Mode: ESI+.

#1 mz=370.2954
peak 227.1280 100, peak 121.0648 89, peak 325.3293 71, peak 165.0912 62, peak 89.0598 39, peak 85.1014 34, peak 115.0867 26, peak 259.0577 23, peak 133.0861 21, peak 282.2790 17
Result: Low-mass fragments fit 115.0867 C5H11N2O+, 89.0598 C4H9O2+, 85.1014 C6H13+. Often a marker: 89.0598 (polyethylene glycol unit); isomers are possible. Observed at 10.7 min.

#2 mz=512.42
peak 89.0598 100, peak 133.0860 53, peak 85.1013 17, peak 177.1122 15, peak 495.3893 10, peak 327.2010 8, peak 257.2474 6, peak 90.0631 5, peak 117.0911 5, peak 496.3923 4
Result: Low-mass fragments fit 89.0598 C4H9O2+, 85.1013 C6H13+. Often a marker: 89.0598 (polyethylene glycol unit); isomers are possible. Observed at 10.8 min.

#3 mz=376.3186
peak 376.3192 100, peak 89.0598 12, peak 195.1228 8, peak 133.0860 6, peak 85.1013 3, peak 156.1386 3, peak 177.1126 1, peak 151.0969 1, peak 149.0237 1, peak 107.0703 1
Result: Low-mass fragments fit 107.0703 C4H11O3+, 89.0598 C4H9O2+, 85.1013 C6H13+. Often a marker: 89.0598 (polyethylene glycol unit); isomers are possible. Observed at 10.9 min.

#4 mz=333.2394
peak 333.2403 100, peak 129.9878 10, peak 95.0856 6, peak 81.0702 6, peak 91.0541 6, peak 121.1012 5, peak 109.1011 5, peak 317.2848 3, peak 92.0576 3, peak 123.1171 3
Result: Low-mass fragments fit 123.1171 C9H15+, 121.1012 C9H13+, 109.1011 C8H13+, 95.0856 C7H11+, 91.0541 C7H7+, 81.0702 C6H9+. Often a marker: 91.0541 (benzyl or tropylium); isomers are possible. Observed at 10.7 min.

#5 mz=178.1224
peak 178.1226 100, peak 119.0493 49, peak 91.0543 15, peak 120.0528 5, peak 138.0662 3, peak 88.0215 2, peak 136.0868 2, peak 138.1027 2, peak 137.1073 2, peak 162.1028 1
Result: Low-mass fragments fit 91.0543 C7H7+. Often a marker: 91.0543 (benzyl or tropylium); isomers are possible. Observed at 10.8 min.

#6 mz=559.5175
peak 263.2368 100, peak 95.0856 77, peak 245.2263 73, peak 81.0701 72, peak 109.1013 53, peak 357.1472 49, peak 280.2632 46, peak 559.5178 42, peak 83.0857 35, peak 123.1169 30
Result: Low-mass fragments fit 123.1169 C9H15+, 109.1013 C8H13+, 95.0856 C7H11+, 83.0857 C6H11+, 81.0701 C6H9+. Observed at 10.9 min.

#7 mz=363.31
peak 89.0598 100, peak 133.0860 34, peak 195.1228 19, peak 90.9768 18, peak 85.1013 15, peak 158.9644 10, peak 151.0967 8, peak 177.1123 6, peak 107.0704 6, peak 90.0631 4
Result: Low-mass fragments fit 107.0704 C4H11O3+, 89.0598 C4H9O2+, 85.1013 C6H13+. Often a marker: 89.0598 (polyethylene glycol unit); isomers are possible. Observed at 10.9 min.

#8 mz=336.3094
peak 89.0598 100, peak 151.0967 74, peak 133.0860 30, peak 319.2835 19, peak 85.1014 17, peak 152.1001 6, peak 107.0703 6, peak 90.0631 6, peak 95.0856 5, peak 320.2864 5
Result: Low-mass fragments fit 107.0703 C4H11O3+, 95.0856 C7H11+, 89.0598 C4H9O2+, 85.1014 C6H13+. Often a marker: 89.0598 (polyethylene glycol unit); isomers are possible. Observed at 10.9 min.

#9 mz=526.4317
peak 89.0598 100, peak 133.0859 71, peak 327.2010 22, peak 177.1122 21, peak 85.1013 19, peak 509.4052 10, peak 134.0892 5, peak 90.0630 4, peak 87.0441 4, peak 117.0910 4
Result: Low-mass fragments fit 89.0598 C4H9O2+, 85.1013 C6H13+. Often a marker: 89.0598 (polyethylene glycol unit); isomers are possible. Observed at 10.9 min.

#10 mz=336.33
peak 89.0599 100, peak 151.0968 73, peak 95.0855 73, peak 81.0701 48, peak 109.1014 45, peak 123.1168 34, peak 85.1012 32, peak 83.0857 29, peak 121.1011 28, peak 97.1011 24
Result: Low-mass fragments fit 123.1168 C9H15+, 121.1011 C9H13+, 109.1014 C8H13+, 97.1011 C7H13+, 95.0855 C7H11+, 89.0599 C4H9O2+, 85.1012 C6H13+, 83.0857 C6H11+, 81.0701 C6H9+. Often a marker: 89.0599 (polyethylene glycol unit); isomers are possible. Observed at 11.0 min.

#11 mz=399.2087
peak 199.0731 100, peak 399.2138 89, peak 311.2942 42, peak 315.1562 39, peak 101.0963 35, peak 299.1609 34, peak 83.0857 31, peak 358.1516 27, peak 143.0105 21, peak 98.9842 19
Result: Low-mass fragments fit 83.0857 C6H11+. Observed at 10.8 min.

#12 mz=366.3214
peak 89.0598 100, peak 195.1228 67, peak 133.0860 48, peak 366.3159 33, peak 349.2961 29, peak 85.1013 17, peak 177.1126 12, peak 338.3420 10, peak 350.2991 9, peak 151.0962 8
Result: Low-mass fragments fit 89.0598 C4H9O2+, 85.1013 C6H13+. Often a marker: 89.0598 (polyethylene glycol unit); isomers are possible. Observed at 10.7 min.

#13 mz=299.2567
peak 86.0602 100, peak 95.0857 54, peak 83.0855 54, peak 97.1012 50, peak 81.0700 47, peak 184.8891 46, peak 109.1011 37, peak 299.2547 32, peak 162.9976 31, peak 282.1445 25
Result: Low-mass fragments fit 109.1011 C8H13+, 97.1012 C7H13+, 95.0857 C7H11+, 86.0602 C4H8NO+, 83.0855 C6H11+, 81.0700 C6H9+. Observed at 10.7 min.

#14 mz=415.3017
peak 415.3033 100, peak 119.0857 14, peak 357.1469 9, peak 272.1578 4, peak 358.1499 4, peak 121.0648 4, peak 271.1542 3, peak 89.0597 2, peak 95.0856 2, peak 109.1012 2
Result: Low-mass fragments fit 119.0857 C9H11+, 109.1012 C8H13+, 95.0856 C7H11+, 89.0597 C4H9O2+. Often a marker: 89.0597 (polyethylene glycol unit); isomers are possible. Observed at 10.7 min.

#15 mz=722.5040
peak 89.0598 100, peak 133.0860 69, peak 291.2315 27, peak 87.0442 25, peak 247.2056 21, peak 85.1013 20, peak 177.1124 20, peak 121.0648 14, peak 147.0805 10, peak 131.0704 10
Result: Low-mass fragments fit 89.0598 C4H9O2+, 87.0442 C4H7O2+, 85.1013 C6H13+. Often a marker: 89.0598 (polyethylene glycol unit); isomers are possible. Observed at 10.6 min.

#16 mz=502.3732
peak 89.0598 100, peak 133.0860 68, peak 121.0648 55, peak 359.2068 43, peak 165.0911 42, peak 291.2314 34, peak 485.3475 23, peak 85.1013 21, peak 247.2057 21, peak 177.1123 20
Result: Low-mass fragments fit 89.0598 C4H9O2+, 85.1013 C6H13+. Often a marker: 89.0598 (polyethylene glycol unit); isomers are possible. Observed at 10.7 min.

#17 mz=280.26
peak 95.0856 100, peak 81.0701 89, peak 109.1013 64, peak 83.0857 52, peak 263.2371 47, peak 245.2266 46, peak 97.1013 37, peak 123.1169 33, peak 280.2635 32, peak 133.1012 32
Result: No annotation. Observed at 10.7 min.

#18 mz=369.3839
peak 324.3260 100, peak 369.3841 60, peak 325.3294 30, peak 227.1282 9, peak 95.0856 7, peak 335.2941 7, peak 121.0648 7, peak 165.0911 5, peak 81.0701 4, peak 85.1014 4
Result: Low-mass fragments fit 95.0856 C7H11+. Observed at 10.7 min.

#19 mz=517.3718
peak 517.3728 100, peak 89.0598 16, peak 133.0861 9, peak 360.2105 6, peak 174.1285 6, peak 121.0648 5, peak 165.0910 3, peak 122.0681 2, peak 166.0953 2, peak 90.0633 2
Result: Low-mass fragments fit 174.1285 C12H16N+, 89.0598 C4H9O2+. Often a marker: 89.0598 (polyethylene glycol unit); isomers are possible. Observed at 10.9 min.

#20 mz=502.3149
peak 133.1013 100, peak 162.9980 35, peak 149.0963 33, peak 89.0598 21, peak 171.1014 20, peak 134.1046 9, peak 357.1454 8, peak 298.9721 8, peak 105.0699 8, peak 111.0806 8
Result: Low-mass fragments fit 133.1013 C10H13+, 105.0699 C8H9+, 89.0598 C4H9O2+. Often a marker: 89.0598 (polyethylene glycol unit); isomers are possible. Observed at 10.9 min.

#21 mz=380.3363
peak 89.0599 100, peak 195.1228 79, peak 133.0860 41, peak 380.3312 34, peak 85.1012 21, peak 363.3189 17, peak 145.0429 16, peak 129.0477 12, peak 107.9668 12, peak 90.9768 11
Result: Low-mass fragments fit 89.0599 C4H9O2+, 85.1012 C6H13+. Often a marker: 89.0599 (polyethylene glycol unit); isomers are possible. Observed at 10.8 min.

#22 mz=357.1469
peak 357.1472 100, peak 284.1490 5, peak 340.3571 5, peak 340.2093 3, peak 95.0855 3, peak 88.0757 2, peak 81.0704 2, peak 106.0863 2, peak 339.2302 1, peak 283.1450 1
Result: Low-mass fragments fit 106.0863 C4H12NO2+, 95.0855 C7H11+, 88.0757 C4H10NO+, 81.0704 C6H9+. Observed at 10.6 min.

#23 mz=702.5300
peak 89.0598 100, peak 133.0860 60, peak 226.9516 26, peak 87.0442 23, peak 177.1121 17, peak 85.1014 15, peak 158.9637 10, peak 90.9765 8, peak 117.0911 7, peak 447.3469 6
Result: Low-mass fragments fit 89.0598 C4H9O2+, 87.0442 C4H7O2+, 85.1014 C6H13+. Often a marker: 89.0598 (polyethylene glycol unit); isomers are possible. Observed at 10.9 min.

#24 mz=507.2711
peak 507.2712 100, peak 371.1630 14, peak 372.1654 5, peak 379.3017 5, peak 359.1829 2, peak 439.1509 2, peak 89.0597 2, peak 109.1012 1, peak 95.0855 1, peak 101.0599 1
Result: Low-mass fragments fit 109.1012 C8H13+, 95.0855 C7H11+, 89.0597 C4H9O2+. Observed at 10.9 min.

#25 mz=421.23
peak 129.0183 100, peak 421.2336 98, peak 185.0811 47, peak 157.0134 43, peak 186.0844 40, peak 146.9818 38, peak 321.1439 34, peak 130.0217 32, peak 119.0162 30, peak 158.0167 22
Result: Unassigned. Observed at 10.8 min.

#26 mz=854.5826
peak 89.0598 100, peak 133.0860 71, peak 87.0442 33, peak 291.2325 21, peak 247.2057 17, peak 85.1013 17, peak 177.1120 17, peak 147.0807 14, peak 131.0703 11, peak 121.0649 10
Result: Low-mass fragments fit 89.0598 C4H9O2+, 87.0442 C4H7O2+, 85.1013 C6H13+. Often a marker: 89.0598 (polyethylene glycol unit); isomers are possible. Observed at 10.6 min.

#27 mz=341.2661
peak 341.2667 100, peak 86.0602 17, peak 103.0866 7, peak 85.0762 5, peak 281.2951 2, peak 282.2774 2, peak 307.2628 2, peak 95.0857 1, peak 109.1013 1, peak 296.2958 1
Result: Low-mass fragments fit 109.1013 C8H13+, 103.0866 C4H11N2O+, 95.0857 C7H11+, 86.0602 C4H8NO+, 85.0762 C4H9N2+. Observed at 10.9 min.

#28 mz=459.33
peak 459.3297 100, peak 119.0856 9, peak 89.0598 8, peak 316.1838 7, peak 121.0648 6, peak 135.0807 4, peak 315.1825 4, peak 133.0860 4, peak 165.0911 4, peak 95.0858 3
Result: Low-mass fragments fit 119.0856 C9H11+, 95.0858 C7H11+, 89.0598 C4H9O2+. Often a marker: 89.0598 (polyethylene glycol unit); isomers are possible. Observed at 10.6 min.

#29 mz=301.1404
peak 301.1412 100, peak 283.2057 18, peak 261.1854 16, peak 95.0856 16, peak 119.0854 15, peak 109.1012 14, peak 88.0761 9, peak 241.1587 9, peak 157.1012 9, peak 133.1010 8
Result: Low-mass fragments fit 157.1012 C12H13+, 133.1010 C10H13+, 119.0854 C9H11+, 109.1012 C8H13+, 95.0856 C7H11+, 88.0761 C4H10NO+. Observed at 10.6 min.

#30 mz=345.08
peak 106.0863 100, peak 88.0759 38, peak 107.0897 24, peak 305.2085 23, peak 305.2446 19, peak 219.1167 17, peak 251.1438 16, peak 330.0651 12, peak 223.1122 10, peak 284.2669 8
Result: Low-mass fragments fit 106.0863 C4H12NO2+, 88.0759 C4H10NO+. Observed at 10.9 min.

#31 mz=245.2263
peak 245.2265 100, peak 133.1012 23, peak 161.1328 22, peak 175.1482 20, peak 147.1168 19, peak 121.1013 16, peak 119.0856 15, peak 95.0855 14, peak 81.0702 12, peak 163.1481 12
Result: Low-mass fragments fit 163.1481 C12H19+, 161.1328 C12H17+, 147.1168 C11H15+, 133.1012 C10H13+, 121.1013 C9H13+, 119.0856 C9H11+, 95.0855 C7H11+, 81.0702 C6H9+. Observed at 10.9 min.

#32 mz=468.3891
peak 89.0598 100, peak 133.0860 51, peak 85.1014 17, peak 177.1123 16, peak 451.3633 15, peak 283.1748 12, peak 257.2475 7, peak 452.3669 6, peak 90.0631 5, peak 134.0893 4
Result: Low-mass fragments fit 89.0598 C4H9O2+, 85.1014 C6H13+. Often a marker: 89.0598 (polyethylene glycol unit); isomers are possible. Observed at 10.9 min.

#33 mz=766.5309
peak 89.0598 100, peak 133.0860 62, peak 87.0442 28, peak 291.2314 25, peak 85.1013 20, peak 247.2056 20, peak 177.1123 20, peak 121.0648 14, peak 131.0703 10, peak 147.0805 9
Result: Low-mass fragments fit 89.0598 C4H9O2+, 87.0442 C4H7O2+, 85.1013 C6H13+. Often a marker: 89.0598 (polyethylene glycol unit); isomers are possible. Observed at 10.6 min.

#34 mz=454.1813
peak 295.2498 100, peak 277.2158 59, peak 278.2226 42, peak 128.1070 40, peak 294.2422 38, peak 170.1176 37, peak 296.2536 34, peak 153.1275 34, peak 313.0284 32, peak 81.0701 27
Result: Low-mass fragments fit 81.0701 C6H9+. Observed at 10.7 min.

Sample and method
Source given for the study: environmental samples
MS platform: Q Exactive
Study design: Non-targeted LC-MS/MS of solid-phase (PPL) extracted dissolved organic matter from marine water sampled in a bay. The runs are samples of different extraction volumes plus many blanks; no treatment comparison is designed.
Preparation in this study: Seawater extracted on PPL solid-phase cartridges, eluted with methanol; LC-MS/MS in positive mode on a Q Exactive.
Method: positive mode
Material: seawater dissolved organic matter
Extract: PPL solid-phase extraction
Project: Marine DOM Hawaii K-Bay Survey
